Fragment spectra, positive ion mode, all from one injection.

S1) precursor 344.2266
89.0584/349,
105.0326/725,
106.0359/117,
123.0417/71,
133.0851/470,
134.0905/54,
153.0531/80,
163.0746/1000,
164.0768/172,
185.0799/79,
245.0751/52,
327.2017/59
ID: [M+NH4]+ of C14H30O8, probably heptaethylene glycol, OCCOCCOCCOCCOCCOCCOCCO. Class: Organooxygen compounds. tR 2.6 min.
Fragment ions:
  327.2017 = C14H31O8+
  185.0799 = C9H13O4+
  163.0746 = C10H11O2+
  153.0531 = C8H9O3+
  133.0851 = C6H13O3+ (piece *CCOCCOCCO)
  105.0326 = C7H5O+
  89.0584 = C4H9O2+ (piece *CCOCCO)
Possible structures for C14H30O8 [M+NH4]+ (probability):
  heptaethylene glycol, OCCOCCOCCOCCOCCOCCOCCO, p=0.88
  not listed, p=0.12

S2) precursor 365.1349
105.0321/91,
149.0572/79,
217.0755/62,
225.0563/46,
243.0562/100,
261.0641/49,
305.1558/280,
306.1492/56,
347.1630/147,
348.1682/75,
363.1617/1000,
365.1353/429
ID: Ion formula C20H22NaO5+; adduct and structure open. Another ion of the same compound would help confirm this. Some main peaks are unassigned, so the spectrum may be mixed. tR 2.6 min.

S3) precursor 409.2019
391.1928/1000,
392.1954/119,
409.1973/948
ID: Losses from the precursor: H2O to 391.1928. tR 2.7 min.

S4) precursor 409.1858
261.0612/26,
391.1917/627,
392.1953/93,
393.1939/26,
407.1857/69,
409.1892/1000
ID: Tentative composition C19H30NaO8+. A better scan would help confirm this. tR 2.7 min.

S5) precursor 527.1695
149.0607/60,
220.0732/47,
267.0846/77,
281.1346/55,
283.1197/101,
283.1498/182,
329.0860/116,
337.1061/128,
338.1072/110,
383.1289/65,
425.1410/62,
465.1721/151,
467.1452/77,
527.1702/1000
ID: Ion C22H32NaO13+, likely [M+Na]+ of C22H32O13; structure open. Class: Saccharolipids. A better scan would help confirm this. tR 2.8 min.
Fragment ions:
  527.1702 = C22H32NaO13+ (precursor)
  465.1721 = C21H30NaO10+
  383.1289 = C16H24NaO9+
  337.1061 = C20H17O5+
  283.1197 = C14H19O6+
  149.0607 = C9H9O2+
Possible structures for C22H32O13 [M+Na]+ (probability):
  COc1cc(CC(O)CO)ccc1OC1OC(COC(=O)CC(C)(O)CC(=O)O)C(O)C(O)C1O (in silico), p=0.13
  not listed, p=0.87

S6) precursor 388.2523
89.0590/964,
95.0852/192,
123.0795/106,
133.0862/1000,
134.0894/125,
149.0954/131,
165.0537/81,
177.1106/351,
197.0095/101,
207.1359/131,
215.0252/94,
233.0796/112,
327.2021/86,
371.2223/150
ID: [M+NH4]+ of C16H34O9, probably Octaethylene glycol, OCCOCCOCCOCCOCCOCCOCCOCCO. Class: Organooxygen compounds. tR 2.8 min.
Fragment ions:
  327.2021 = C14H31O8+ (piece *OCCOCCOCCOCCOCCOCCOCCO)
  207.1359 = C13H19O2+
  177.1106 = C8H17O4+ (piece *CCOCCOCCOCCO)
  165.0537 = C9H9O3+
  149.0954 = C10H13O+
  133.0862 = C6H13O3+ (piece *CCOCCOCCO)
  123.0795 = C8H11O+
  95.0852 = C7H11+
  89.0590 = C4H9O2+ (piece *CCOCCO)
Possible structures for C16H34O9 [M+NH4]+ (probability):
  Octaethylene glycol, OCCOCCOCCOCCOCCOCCOCCOCCO, p=0.83
  not listed, p=0.17

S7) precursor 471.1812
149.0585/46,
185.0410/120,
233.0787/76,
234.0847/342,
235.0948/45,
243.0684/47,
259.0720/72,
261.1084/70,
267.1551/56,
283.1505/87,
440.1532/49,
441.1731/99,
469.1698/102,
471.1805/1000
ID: Ion C20H32NaO11+, likely [M+Na]+ of C20H32O11; structure open. A better scan would help confirm this. tR 2.8 min.
Fragment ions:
  471.1805 = C20H32NaO11+ (precursor)
  441.1731 = C19H30NaO10+
  283.1505 = C13H24NaO5+
  267.1551 = C13H24NaO4+
  261.1084 = C13H18NaO4+
  243.0684 = C14H11O4+
Possible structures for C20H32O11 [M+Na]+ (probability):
  COc1cc(OC(CO)COC2OC(CO)C(O)C(O)C2O)c(OC)cc1CCCO, p=0.23
  COc1cc(CCCO)cc(OC)c1OC(CO)COC1OC(CO)C(O)C(O)C1O (in silico), p=0.10
  not listed, p=0.67

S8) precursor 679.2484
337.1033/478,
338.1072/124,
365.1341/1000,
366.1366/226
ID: Candidate ion formulas, none certain: C29H43O18+ 0.20. tR 2.9 min.

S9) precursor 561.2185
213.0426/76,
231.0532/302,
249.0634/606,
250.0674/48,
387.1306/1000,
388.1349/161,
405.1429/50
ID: Tentative composition C26H41O9S2+. Another ion of the same compound would help confirm this. tR 3.0 min.
Fragment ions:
  405.1429 = C18H29O6S2+
  387.1306 = C18H27O5S2+

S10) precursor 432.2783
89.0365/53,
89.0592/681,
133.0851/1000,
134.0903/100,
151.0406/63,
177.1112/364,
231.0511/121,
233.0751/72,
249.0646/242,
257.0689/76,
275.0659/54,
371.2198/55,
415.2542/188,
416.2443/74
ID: [M+NH4]+ of C18H38O10, probably Nonaethylene glycol, OCCOCCOCCOCCOCCOCCOCCOCCOCCO. Class: Organooxygen compounds. tR 3.0 min.
Fragment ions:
  415.2542 = C18H39O10+
  177.1112 = C8H17O4+ (piece *CCOCCOCCOCCO)
  151.0406 = C8H7O3+
  133.0851 = C6H13O3+ (piece *CCOCCOCCO)
  89.0592 = C4H9O2+ (piece *CCOCCO)
Possible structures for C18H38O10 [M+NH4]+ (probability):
  Nonaethylene glycol, OCCOCCOCCOCCOCCOCCOCCOCCOCCO, p=0.83
  not listed, p=0.17

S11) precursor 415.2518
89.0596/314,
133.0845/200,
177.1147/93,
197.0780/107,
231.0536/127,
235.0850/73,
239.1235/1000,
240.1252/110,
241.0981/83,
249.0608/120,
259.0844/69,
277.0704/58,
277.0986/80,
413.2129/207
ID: Ion formula C18H39O10+; adduct and structure open. A better scan would help confirm this. Some main peaks are unassigned, so the spectrum may be mixed. tR 3.0 min.

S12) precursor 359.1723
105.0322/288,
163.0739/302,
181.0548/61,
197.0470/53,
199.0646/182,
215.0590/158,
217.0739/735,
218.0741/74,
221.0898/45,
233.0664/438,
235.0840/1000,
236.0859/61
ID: Candidate ion formulas, none certain: C18H23N4O4+ 0.23. tR 3.1 min.

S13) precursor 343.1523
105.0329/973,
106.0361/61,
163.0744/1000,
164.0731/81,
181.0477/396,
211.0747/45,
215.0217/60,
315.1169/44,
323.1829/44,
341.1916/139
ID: [M+H]+ of C20H22O5; best candidate, uncertain: Di(propylene glycol) dibenzoate, CC(COCC(C)OC(=O)c1ccccc1)OC(=O)c1ccccc1. Class: Benzene and substituted derivatives. tR 3.2 min.
Fragment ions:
  211.0747 = C14H11O2+
  163.0744 = C10H11O2+
  105.0329 = C7H5O+
Possible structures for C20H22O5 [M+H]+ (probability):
  Di(propylene glycol) dibenzoate, CC(COCC(C)OC(=O)c1ccccc1)OC(=O)c1ccccc1, p=0.58
  2-(2-benzoyloxypropoxy)propyl benzoate, CC(COC(=O)c1ccccc1)OCC(C)OC(=O)c1ccccc1, p=0.11
  3-(3-benzoyloxypropoxy)propyl benzoate, O=C(OCCCOCCCOC(=O)c1ccccc1)c1ccccc1, p=0.10
  2-(1-benzoyloxypropan-2-yloxy)propyl benzoate, CC(COC(=O)c1ccccc1)OC(C)COC(=O)c1ccccc1, p=0.09
  not listed, p=0.12

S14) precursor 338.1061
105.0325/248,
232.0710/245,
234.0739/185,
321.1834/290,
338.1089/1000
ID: Tentative composition C18H18NaO5+. The selected precursor is its M+1 isotope peak. tR 3.2 min.

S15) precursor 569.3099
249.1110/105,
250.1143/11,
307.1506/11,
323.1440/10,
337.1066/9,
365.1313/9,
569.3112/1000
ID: [M+Na]+ of C24H50O13, probably dodecaethylene glycol, OCCOCCOCCOCCOCCOCCOCCOCCOCCOCCOCCOCCO. Another ion of the same compound would help confirm this. tR 3.3 min.
Fragment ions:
  569.3112 = C24H50NaO13+ (precursor)
  365.1313 = C11H25O13+

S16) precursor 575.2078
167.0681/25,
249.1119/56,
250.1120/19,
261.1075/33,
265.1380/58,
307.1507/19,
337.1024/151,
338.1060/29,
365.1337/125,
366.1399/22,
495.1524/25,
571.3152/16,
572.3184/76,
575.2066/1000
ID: [M+Na]+ of C27H36O12; probably Lyoniside, COc1cc(C2c3c(cc(OC)c(O)c3OC)CC(CO)C2COC2OCC(O)C(O)C2O)cc(OC)c1O or a near isomer. A better scan would help confirm this. tR 3.3 min.
Fragment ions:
  575.2066 = C27H36NaO12+ (precursor)
  365.1337 = C20H22NaO5+
  337.1024 = C18H18NaO5+
  261.1075 = C13H18NaO4+
  167.0681 = C7H12NaO3+
Possible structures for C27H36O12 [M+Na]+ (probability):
  Lyoniside, COc1cc(C2c3c(cc(OC)c(O)c3OC)CC(CO)C2COC2OCC(O)C(O)C2O)cc(OC)c1O, p=0.23
  COc1cc(C2c3c(cc(OC)c(OC4OCC(O)C(O)C4O)c3OC)CC(CO)C2CO)cc(OC)c1O, p=0.04
  not listed, p=0.73

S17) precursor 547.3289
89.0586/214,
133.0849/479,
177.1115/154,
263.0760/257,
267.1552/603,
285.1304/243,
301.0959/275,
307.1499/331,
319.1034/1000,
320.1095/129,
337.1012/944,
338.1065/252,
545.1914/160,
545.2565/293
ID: Ion formula C24H51O13+; adduct and structure open. tR 3.3 min.

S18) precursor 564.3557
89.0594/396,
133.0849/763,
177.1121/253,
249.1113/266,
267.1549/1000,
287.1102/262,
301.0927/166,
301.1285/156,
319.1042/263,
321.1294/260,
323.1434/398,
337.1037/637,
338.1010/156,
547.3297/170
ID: [M+NH4]+ of C24H50O13, probably dodecaethylene glycol, OCCOCCOCCOCCOCCOCCOCCOCCOCCOCCOCCOCCO. tR 3.3 min.

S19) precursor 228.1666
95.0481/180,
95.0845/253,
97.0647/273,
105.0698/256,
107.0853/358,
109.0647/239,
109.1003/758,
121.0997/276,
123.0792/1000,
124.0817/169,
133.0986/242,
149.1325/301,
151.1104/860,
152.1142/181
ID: Ion C13H23O3+, likely [M+H]+ of C13H22O3; structure open. The selected precursor is its M+1 isotope peak. tR 3.4 min.

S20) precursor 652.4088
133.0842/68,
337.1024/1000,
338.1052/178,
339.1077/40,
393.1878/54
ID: Tentative composition C28H62NO15+. tR 3.5 min.

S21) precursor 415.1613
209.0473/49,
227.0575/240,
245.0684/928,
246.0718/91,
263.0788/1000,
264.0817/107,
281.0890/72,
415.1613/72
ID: Tentative composition C19H27O10+. May be an in-source fragment. tR 3.5 min.
Fragment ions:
  415.1613 = C19H27O10+ (precursor)
  281.0890 = C10H17O9+
  263.0788 = C10H15O8+
  245.0684 = C10H13O7+
  227.0575 = C10H11O6+
  209.0473 = C10H9O5+

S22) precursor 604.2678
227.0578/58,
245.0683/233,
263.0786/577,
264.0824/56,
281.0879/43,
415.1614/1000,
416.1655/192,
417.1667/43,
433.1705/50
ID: Tentative composition C30H39N5NaO7+. Another ion of the same compound would help confirm this. tR 3.5 min.

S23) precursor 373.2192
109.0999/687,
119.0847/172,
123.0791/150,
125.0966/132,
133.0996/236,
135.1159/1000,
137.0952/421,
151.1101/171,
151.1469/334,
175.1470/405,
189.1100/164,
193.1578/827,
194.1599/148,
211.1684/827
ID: Ion C19H33O7+, likely [M+H]+ of C19H32O7; structure open. Class: Fatty Acyls. tR 3.6 min.
Fragment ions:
  211.1684 = C13H23O2+
  193.1578 = C13H21O+
  175.1470 = C13H19+
  151.1469 = C11H19+
  137.0952 = C9H13O+
  135.1159 = C10H15+
  133.0996 = C10H13+
  125.0966 = C8H13O+
  123.0791 = C8H11O+
  119.0847 = C9H11+
  109.0999 = C8H13+
Possible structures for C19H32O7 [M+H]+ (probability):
  CC1=CC(=O)CC(C)(C)C1CCC(C)OC1OC(CO)C(O)C(O)C1O, p=0.12
  not listed, p=0.88

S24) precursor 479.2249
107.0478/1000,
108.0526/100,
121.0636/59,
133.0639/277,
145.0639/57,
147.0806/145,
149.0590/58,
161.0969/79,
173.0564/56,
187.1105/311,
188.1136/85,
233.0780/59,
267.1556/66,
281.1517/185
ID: Tentatively OCC1OC(OC(CCc2ccc(O)cc2)CC(O)CCc2ccc(O)cc2)C(O)C(O)C1O or a related isomer (C25H34O9, [M+H]+). tR 3.6 min.
Fragment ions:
  281.1517 = C19H21O2+
  187.1105 = C13H15O+
  161.0969 = C11H13O+
  149.0590 = C9H9O2+
  147.0806 = C10H11O+
  145.0639 = C10H9O+
  133.0639 = C9H9O+
  121.0636 = C8H9O+
  107.0478 = C7H7O+
Possible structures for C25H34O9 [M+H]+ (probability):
  OCC1OC(OC(CCc2ccc(O)cc2)CC(O)CCc2ccc(O)cc2)C(O)C(O)C1O, p=0.24
  not listed, p=0.76

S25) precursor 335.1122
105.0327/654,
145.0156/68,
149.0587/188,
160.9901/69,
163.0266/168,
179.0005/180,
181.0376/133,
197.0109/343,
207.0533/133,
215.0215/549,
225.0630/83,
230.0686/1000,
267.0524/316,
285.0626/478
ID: Likely metal adduct ion. tR 3.7 min.

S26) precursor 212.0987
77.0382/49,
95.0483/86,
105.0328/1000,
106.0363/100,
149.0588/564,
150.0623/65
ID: [M+H]+ of C11H14O4; best candidate, uncertain: 2-(2-Hydroxyethoxy)ethyl benzoate, O=C(OCCOCCO)c1ccccc1. Class: Benzene and substituted derivatives. The selected precursor is its M+1 isotope peak. tR 3.7 min.

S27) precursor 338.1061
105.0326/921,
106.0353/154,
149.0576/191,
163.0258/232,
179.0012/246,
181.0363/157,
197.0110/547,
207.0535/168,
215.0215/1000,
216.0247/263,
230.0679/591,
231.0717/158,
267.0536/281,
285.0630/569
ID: Tentative composition C18H18NaO5+. The selected precursor is its M+1 isotope peak. tR 3.8 min.

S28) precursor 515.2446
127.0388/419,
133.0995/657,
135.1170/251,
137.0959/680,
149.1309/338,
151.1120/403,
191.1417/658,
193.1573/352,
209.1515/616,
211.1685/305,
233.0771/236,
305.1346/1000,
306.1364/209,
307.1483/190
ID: Ion C25H39O11+, likely [M+H]+ of C25H38O11; structure open. tR 3.8 min.
Fragment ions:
  211.1685 = C13H23O2+
  209.1515 = C13H21O2+
  193.1573 = C13H21O+
  191.1417 = C13H19O+
  151.1120 = C10H15O+
  149.1309 = C11H17+
  137.0959 = C9H13O+
  135.1170 = C10H15+
  133.0995 = C10H13+
  127.0388 = C6H7O3+

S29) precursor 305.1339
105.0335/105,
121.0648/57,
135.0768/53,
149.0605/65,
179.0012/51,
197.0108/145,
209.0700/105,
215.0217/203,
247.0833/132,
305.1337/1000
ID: Tentative composition C15H22NaO5+. A better scan would help confirm this. tR 3.9 min.

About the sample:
Source: Homo sapiens
Mass spectrometer: maXis
Preparation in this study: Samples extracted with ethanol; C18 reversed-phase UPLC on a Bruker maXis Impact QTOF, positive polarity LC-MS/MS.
Method: C18 RP-UPLC maXis Impact positive mode
Material: skin swab
Clinical group: healthy late preterm infant
Keywords: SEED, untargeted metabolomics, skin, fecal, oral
